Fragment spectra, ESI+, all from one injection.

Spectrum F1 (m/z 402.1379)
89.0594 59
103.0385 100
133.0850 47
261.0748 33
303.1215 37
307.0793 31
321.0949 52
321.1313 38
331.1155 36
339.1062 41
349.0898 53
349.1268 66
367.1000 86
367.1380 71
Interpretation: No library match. No formula scored well. Small ions: 133.0850 C6H13O3+, 103.0385 C4H7O3+, 89.0594 C4H9O2+. Elutes at 198 s.

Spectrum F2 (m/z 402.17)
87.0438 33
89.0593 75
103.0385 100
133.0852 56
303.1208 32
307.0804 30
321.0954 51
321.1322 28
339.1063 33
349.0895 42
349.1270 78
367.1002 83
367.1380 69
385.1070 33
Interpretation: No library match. No formula scored well. Small ions: 133.0852 C6H13O3+, 103.0385 C4H7O3+, 89.0593 C4H9O2+, 87.0438 C4H7O2+. Elutes at 198 s.

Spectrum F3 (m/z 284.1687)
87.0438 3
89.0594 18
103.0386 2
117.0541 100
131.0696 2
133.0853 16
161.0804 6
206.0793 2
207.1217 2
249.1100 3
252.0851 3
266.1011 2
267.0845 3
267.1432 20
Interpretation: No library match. No formula scored well. Small ions: 133.0853 C6H13O3+, 89.0594 C4H9O2+. Elutes at 199 s.

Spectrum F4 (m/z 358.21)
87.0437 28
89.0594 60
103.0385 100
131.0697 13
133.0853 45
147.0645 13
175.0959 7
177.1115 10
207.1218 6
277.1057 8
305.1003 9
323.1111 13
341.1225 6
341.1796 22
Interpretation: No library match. No formula scored well. Small ions: 147.0645 C6H11O4+, 133.0853 C6H13O3+, 131.0697 C6H11O3+, 103.0385 C4H7O3+, 89.0594 C4H9O2+, 87.0437 C4H7O2+. Elutes at 200 s.

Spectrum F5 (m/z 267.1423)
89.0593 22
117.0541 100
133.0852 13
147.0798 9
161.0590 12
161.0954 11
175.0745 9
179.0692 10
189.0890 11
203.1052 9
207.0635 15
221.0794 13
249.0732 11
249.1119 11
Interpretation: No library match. No formula scored well. Small ions: 133.0852 C6H13O3+, 117.0541 C5H9O3+, 89.0593 C4H9O2+. Elutes at 200 s.

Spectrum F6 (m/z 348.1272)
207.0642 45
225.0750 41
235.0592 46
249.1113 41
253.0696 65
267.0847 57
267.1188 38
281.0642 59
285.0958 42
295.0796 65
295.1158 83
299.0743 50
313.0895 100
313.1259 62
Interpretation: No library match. No formula scored well. Elutes at 201 s.

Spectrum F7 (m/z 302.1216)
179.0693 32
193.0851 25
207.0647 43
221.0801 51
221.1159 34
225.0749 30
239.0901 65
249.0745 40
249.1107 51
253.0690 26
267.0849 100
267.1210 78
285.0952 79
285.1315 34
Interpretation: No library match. No formula scored well. Elutes at 202 s.

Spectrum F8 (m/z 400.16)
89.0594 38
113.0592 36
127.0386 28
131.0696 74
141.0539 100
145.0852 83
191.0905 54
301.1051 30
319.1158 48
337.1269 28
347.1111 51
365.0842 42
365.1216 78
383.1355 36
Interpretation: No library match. No formula scored well. Small ions: 145.0852 C7H13O3+, 141.0539 C7H9O3+, 131.0696 C6H11O3+, 127.0386 C6H7O3+, 113.0592 C6H9O2+, 89.0594 C4H9O2+. Elutes at 202 s.

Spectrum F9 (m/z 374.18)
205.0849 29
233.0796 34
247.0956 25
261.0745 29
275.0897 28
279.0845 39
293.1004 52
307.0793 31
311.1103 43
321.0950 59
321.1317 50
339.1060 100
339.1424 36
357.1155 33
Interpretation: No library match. No formula scored well. Elutes at 203 s.

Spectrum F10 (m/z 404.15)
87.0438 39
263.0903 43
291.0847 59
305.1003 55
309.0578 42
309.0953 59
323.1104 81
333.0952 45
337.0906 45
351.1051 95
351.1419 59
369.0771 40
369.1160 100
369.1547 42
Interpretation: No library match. No formula scored well. Small ions: 87.0438 C4H7O2+. Elutes at 204 s.

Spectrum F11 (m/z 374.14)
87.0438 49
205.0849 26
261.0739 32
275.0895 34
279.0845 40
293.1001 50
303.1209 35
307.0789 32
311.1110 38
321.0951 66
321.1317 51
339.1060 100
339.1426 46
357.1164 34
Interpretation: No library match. No formula scored well. Small ions: 87.0438 C4H7O2+. Elutes at 205 s.

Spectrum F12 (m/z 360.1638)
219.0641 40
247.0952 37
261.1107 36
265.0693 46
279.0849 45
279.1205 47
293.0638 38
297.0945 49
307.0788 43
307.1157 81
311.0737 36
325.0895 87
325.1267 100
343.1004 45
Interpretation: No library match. No formula scored well. Elutes at 206 s.

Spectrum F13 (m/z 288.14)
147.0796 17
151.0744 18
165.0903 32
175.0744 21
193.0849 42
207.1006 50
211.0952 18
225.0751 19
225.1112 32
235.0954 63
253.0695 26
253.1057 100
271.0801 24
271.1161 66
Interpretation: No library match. No formula scored well. Elutes at 207 s.

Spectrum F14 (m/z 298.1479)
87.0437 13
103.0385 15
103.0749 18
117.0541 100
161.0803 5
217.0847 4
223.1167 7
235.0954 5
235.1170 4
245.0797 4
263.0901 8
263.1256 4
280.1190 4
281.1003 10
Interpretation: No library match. No formula scored well. Small ions: 117.0541 C5H9O3+, 103.0749 C5H11O2+, 103.0385 C4H7O3+, 87.0437 C4H7O2+. Elutes at 208 s.

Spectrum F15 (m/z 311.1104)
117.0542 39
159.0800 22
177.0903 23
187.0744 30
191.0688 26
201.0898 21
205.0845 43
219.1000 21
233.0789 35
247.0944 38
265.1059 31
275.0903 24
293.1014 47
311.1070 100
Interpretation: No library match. No formula scored well. Small ions: 117.0542 C5H9O3+. Elutes at 211 s.

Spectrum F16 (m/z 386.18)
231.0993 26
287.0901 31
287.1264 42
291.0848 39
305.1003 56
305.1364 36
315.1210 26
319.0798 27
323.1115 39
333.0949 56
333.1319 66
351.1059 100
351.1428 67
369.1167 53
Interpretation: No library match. No formula scored well. Elutes at 212 s.

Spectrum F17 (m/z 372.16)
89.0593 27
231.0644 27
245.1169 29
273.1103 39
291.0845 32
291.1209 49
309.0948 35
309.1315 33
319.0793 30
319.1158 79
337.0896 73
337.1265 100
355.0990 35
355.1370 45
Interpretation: Likely calcium adduct ion: CaC17H31NO3Cl+. Elutes at 212 s.

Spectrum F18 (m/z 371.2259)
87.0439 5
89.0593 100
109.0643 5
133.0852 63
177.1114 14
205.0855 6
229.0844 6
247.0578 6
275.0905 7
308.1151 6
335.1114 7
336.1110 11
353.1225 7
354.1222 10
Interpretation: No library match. No formula scored well. Small ions: 133.0852 C6H13O3+, 109.0643 C7H9O+, 89.0593 C4H9O2+, 87.0439 C4H7O2+. Elutes at 214 s.

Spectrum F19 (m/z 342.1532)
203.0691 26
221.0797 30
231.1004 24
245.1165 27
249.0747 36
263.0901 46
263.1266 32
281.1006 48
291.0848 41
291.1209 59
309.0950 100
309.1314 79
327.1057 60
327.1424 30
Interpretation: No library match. No formula scored well. Elutes at 217 s.

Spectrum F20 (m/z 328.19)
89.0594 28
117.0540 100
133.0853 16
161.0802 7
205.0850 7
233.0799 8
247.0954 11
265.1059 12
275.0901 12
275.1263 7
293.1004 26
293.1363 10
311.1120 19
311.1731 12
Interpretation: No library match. No formula scored well. Small ions: 133.0853 C6H13O3+, 117.0540 C5H9O3+, 89.0594 C4H9O2+. Elutes at 219 s.

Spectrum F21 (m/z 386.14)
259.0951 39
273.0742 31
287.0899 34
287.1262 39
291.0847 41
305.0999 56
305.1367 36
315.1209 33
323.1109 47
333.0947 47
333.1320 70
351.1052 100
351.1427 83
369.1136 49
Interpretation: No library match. No formula scored well. Elutes at 219 s.

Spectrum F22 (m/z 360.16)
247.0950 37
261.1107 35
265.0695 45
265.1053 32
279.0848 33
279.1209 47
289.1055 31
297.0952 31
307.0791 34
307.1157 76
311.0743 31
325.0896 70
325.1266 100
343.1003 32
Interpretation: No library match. No formula scored well. Elutes at 221 s.

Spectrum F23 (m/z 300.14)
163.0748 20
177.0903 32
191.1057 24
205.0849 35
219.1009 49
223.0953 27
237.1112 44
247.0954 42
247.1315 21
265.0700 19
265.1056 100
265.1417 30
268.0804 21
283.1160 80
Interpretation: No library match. No formula scored well. Elutes at 221 s.

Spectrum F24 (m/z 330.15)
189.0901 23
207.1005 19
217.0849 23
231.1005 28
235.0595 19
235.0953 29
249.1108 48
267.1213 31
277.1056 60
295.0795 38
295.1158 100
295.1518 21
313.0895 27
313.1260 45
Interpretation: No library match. No formula scored well. Elutes at 223 s.

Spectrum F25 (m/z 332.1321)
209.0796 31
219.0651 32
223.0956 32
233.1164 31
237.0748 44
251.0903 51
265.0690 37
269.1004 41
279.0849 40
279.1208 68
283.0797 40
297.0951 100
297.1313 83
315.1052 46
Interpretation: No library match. No formula scored well. Elutes at 223 s.

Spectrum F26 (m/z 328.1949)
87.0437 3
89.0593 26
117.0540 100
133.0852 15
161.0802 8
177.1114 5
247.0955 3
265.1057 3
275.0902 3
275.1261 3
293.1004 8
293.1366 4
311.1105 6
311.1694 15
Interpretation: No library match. No formula scored well. Small ions: 133.0852 C6H13O3+, 117.0540 C5H9O3+, 89.0593 C4H9O2+. Elutes at 224 s.

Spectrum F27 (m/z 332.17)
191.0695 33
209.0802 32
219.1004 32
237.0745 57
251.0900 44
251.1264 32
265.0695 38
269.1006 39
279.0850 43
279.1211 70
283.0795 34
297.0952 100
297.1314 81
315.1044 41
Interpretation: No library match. No formula scored well. Elutes at 224 s.

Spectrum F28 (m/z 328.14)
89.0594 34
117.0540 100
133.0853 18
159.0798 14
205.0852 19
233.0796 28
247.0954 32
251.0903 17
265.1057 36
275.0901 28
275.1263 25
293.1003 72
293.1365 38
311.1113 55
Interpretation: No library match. No formula scored well. Small ions: 133.0853 C6H13O3+, 117.0540 C5H9O3+, 89.0594 C4H9O2+. Elutes at 226 s.

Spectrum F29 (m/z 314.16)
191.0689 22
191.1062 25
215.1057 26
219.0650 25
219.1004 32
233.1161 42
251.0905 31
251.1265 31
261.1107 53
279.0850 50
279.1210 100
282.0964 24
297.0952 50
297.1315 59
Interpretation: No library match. No formula scored well. Elutes at 226 s.

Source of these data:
Source given for the study: environmental samples
MS platform: Q Exactive
Preparation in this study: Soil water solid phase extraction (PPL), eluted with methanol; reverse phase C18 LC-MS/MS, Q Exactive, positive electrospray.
Extract: solid phase extraction (PPL), methanol
Method: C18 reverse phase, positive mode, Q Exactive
Material: soil dissolved organic matter
Study: Soil DOM
MassIVE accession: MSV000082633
